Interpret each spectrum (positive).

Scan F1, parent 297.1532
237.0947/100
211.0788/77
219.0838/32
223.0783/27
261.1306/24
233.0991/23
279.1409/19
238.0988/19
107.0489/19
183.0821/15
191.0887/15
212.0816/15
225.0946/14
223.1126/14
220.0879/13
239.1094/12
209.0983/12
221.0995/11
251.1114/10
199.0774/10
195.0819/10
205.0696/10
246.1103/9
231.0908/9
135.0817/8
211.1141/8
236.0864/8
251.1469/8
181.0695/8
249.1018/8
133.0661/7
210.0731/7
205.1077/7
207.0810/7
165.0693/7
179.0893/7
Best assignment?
Likely metal adduct ion. This scan alone may not settle the call. Confidence 0.61. RT 218 s.

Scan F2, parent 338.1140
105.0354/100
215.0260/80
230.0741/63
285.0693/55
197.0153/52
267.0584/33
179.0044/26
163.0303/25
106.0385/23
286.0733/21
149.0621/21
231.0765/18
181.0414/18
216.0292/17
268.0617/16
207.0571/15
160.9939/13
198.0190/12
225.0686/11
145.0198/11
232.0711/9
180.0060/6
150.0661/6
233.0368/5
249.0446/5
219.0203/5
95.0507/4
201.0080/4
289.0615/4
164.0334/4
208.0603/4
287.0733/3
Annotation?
Not annotated. RT 222 s.

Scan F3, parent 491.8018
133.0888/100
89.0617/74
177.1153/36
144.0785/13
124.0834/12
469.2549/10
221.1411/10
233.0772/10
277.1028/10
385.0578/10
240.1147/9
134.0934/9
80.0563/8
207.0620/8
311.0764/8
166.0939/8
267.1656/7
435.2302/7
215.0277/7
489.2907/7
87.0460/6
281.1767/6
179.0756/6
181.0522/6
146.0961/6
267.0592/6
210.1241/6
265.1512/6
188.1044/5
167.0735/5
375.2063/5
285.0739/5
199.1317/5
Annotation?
Small ions: 89.0617 C4H9O2+, 87.0460 C4H7O2+. Often a marker: 89.0617 (polyethylene glycol unit); isomers are possible. RT 233 s.

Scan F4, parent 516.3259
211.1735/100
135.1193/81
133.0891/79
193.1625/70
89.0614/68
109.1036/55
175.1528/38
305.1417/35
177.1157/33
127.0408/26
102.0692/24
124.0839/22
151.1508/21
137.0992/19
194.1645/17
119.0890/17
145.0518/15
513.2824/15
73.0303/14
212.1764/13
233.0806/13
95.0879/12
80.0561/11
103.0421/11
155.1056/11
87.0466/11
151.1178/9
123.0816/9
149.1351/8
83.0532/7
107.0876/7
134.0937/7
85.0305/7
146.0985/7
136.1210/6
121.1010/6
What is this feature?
Small ions: 149.1351 C11H17+, 135.1193 C10H15+, 109.1036 C8H13+, 107.0876 C8H11+, 95.0879 C7H11+, 89.0614 C4H9O2+, 85.0305 C4H5O2+, 73.0303 C3H5O2+. Often a marker: 89.0614 (polyethylene glycol unit); isomers are possible. RT 237 s.

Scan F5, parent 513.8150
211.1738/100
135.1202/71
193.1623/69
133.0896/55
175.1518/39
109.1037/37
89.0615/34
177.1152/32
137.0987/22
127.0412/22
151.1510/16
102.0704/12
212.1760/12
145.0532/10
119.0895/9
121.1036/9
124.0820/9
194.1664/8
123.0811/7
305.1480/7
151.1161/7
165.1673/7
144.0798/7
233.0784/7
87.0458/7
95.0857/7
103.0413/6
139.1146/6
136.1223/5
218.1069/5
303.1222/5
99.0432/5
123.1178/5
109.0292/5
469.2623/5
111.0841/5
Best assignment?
Small ions: 121.1036 C9H13+, 89.0615 C4H9O2+, 87.0458 C4H7O2+. Often a marker: 89.0615 (polyethylene glycol unit); isomers are possible. RT 236 s.

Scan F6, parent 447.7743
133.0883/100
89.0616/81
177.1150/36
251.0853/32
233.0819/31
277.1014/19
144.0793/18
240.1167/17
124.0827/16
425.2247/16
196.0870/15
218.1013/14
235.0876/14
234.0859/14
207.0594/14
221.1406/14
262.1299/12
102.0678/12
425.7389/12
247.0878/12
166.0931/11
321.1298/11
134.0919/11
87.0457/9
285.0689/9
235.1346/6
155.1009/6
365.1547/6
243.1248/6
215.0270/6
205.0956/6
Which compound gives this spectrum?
Small ions: 89.0616 C4H9O2+, 87.0457 C4H7O2+. Often a marker: 89.0616 (polyethylene glycol unit); isomers are possible. RT 226 s.

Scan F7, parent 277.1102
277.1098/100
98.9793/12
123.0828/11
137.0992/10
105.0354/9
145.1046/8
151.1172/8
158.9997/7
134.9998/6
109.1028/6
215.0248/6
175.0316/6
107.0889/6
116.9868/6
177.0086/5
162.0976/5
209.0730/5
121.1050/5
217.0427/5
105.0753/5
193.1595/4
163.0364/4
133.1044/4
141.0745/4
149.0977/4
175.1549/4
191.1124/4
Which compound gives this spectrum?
Best ion formula, uncertain: C15H17O5+. This scan alone may not settle the call. RT 235 s.

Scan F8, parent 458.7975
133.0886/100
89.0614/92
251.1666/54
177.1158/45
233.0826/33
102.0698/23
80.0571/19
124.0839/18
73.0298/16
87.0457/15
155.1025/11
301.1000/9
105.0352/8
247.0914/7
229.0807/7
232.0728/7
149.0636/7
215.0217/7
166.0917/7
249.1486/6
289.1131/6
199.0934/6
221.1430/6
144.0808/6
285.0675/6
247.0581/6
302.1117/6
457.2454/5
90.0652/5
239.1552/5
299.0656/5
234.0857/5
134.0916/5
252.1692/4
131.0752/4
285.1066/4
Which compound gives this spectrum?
Small ions: 89.0614 C4H9O2+, 87.0457 C4H7O2+, 73.0298 C3H5O2+. Often a marker: 89.0614 (polyethylene glycol unit); isomers are possible. RT 229 s.

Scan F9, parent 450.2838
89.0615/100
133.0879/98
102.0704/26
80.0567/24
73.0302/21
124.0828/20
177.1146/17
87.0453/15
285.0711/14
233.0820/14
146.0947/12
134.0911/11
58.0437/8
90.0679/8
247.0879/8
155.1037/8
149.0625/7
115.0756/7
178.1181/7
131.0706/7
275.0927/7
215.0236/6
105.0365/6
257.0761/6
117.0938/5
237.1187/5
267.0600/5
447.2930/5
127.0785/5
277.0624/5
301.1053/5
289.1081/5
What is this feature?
Small ions: 89.0615 C4H9O2+, 87.0453 C4H7O2+, 73.0302 C3H5O2+. Often a marker: 89.0615 (polyethylene glycol unit); isomers are possible. RT 229 s.

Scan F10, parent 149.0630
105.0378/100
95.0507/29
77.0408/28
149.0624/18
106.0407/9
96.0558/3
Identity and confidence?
Formula candidates: C6H13O2S+ (score 0.79, explains 85%). Under C6H13O2S+: main product ions: 105.0378 C4H9OS+, 95.0507 C6H7O+. RT 242 s.

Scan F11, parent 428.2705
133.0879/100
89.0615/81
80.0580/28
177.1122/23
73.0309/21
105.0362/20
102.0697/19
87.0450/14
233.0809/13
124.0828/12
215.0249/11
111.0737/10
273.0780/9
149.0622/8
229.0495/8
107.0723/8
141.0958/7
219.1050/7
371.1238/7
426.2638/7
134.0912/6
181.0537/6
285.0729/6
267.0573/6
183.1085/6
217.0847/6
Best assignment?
Small ions: 89.0615 C4H9O2+, 87.0450 C4H7O2+. Often a marker: 89.0615 (polyethylene glycol unit); isomers are possible. RT 226 s.

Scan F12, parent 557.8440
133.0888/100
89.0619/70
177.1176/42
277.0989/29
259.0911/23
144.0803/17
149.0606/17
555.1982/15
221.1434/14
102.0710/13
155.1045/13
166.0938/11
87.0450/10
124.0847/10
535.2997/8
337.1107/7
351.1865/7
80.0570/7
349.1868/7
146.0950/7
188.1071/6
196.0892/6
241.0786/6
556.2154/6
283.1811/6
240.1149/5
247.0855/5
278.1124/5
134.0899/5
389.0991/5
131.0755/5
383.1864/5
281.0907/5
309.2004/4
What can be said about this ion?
Small ions: 89.0619 C4H9O2+, 87.0450 C4H7O2+. Often a marker: 89.0619 (polyethylene glycol unit); isomers are possible. RT 241 s.

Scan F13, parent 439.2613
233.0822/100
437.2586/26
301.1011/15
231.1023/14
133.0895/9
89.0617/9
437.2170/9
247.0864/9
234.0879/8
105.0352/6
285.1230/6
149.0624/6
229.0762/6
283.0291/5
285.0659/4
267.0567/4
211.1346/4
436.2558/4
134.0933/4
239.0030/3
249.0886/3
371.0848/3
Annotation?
Small ions: 89.0617 C4H9O2+. Formula candidates: C26H35N2O4+ (score 0.09, explains 63%). RT 228 s.

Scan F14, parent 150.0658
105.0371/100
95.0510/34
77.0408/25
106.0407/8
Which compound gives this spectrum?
C7H8N3O+; most likely C7H7N3O as [M+H]+. No structure assigned. Some main peaks are unassigned, so the spectrum may be mixed. RT 224 s.

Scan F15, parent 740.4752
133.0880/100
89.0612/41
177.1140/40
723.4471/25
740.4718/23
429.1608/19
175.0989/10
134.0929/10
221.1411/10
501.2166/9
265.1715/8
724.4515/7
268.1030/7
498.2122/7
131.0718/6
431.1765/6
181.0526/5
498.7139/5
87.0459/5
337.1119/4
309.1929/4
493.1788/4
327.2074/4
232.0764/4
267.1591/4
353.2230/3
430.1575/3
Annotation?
Neutral losses: NH3 to 723.4471. Small ions: 89.0612 C4H9O2+. Often a marker: 89.0612 (polyethylene glycol unit); isomers are possible. Formula candidates: C43H66NO9+ (score 0.24, explains 97%); C36H70NO14+ (score 0.14, explains 93%). RT 217 s.

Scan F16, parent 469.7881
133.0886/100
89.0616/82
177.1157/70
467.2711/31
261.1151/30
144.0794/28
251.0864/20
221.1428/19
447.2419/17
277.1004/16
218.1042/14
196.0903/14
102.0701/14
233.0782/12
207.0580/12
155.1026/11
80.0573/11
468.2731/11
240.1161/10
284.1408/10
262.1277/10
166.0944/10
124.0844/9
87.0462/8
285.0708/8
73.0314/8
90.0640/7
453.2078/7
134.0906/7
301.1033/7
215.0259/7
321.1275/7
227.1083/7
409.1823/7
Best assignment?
Small ions: 89.0616 C4H9O2+, 87.0462 C4H7O2+. Often a marker: 89.0616 (polyethylene glycol unit); isomers are possible. RT 229 s.

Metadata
Source: Homo sapiens
Mass spectrometer: maXis
Preparation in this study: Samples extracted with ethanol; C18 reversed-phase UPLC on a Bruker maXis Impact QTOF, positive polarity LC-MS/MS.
Method: C18 RP-UPLC maXis Impact positive mode
Clinical group: healthy late preterm infant
Material: oral cavity swab
